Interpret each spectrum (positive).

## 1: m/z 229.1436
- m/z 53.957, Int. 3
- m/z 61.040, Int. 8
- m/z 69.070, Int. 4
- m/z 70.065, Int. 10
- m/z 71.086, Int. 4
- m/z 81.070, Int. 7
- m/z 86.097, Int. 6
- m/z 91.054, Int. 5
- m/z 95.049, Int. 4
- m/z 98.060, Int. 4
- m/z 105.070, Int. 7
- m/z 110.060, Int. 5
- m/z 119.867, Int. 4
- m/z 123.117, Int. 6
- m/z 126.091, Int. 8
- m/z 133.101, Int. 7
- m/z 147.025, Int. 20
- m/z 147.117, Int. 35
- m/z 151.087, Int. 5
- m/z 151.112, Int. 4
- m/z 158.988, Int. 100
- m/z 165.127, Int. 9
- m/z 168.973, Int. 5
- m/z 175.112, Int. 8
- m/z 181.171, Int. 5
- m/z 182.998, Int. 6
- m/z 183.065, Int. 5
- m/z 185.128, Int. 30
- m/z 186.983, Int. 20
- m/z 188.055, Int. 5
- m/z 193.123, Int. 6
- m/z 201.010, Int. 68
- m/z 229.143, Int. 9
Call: Tentative composition C12H21O4+. The call may need more than this one scan. Some main peaks are unassigned, so the spectrum may be mixed. Retention 2.0 min.

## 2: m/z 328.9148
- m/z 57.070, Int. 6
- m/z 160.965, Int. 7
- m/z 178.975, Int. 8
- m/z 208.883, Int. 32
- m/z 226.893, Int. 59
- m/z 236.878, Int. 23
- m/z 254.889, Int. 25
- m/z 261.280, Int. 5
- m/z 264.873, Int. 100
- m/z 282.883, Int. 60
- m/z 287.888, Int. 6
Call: Likely inorganic or metal-containing ion. (p = 0.80). Retention 2.2 min.

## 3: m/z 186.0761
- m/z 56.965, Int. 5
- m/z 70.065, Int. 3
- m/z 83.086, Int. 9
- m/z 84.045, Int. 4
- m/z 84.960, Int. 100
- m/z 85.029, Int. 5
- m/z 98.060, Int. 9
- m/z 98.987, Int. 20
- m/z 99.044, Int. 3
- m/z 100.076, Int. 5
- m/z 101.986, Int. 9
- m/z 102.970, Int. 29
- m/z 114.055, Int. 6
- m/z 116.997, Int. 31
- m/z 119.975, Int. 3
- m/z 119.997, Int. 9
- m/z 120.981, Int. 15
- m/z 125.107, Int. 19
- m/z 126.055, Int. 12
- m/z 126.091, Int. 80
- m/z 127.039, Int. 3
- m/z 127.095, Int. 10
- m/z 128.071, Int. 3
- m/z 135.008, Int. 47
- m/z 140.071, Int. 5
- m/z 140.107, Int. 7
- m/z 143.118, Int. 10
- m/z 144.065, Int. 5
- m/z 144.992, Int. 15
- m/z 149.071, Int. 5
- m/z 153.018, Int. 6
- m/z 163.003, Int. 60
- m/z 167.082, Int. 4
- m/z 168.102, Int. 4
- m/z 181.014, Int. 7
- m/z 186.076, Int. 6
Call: Ion formula C8H12NO4+; adduct and structure open. This ion alone may not settle the call. Some main peaks are unassigned, so the spectrum may be mixed. Retention 2.1 min.

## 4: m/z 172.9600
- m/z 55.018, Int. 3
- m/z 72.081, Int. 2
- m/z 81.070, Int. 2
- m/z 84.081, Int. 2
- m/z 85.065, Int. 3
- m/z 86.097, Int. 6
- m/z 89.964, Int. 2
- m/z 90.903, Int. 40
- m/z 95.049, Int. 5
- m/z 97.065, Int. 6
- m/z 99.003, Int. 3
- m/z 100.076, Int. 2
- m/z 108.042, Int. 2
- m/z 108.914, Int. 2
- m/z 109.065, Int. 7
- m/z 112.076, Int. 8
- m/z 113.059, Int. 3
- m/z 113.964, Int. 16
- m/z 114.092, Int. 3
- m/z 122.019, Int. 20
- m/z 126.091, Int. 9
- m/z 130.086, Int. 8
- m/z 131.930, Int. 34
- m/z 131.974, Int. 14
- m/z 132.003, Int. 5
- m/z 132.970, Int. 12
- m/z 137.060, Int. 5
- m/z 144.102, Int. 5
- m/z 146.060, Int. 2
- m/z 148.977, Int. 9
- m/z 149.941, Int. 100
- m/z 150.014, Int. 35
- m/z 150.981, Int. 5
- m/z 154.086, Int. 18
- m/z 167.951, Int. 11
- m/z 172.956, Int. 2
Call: Likely inorganic or metal-containing ion. This scan alone may not settle the call. (p = 0.78). Retention 2.2 min.

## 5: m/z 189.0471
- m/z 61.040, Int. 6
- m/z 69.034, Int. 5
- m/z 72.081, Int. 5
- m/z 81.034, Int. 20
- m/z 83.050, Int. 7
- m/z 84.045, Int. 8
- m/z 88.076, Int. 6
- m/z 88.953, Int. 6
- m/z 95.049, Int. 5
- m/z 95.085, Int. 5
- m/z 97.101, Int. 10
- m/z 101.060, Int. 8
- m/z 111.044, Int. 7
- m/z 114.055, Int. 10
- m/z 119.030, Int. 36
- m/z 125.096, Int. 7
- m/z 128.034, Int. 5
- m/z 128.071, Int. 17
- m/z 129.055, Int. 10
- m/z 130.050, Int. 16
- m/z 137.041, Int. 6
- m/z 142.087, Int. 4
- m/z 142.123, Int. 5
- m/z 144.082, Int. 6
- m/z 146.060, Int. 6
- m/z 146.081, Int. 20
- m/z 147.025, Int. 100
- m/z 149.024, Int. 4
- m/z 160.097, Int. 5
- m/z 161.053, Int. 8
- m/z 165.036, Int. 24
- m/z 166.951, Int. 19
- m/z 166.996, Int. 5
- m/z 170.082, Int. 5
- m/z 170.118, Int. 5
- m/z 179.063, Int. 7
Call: Low-mass fragments fit 130.050 C5H8NO3+, 129.055 C6H9O3+, 128.071 C6H10NO2+, 128.034 C5H6NO3+, 114.055 C5H8NO2+, 111.044 C6H7O2+. Retention 2.1 min.

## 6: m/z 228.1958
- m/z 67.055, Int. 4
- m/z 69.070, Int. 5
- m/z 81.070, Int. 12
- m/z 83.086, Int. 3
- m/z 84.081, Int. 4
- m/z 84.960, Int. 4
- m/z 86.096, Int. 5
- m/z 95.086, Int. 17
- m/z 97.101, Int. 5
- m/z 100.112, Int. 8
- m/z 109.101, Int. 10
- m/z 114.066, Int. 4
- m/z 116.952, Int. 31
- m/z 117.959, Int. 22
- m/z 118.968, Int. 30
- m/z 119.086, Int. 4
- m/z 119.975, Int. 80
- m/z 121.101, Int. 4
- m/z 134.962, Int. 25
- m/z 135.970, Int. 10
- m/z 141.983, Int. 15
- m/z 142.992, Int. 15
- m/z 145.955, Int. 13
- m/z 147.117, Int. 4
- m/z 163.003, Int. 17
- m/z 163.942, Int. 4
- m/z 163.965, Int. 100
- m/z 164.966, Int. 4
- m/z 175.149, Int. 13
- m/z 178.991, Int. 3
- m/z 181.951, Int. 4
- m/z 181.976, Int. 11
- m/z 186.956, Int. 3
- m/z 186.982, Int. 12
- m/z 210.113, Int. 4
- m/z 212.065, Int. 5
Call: Tentative composition C13H26NO2+. Some main peaks are unassigned, so the spectrum may be mixed. Retention 2.3 min.

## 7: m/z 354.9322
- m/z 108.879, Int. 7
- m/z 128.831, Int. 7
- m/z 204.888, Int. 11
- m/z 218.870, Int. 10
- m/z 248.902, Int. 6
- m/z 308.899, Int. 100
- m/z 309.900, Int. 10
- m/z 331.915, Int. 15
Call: Likely inorganic or metal-containing ion. (p = 0.80). Retention 2.3 min.

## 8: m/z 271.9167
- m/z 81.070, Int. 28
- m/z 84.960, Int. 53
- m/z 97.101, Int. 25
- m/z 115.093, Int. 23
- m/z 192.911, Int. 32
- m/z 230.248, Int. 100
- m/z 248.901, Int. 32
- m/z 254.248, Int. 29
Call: Tentative composition C5HCl2N5NaOS+. Retention 2.3 min.

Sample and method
Mass spectrometer: Q Exactive
Run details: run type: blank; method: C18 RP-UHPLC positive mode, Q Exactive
Project: SEED Grants - - Urine
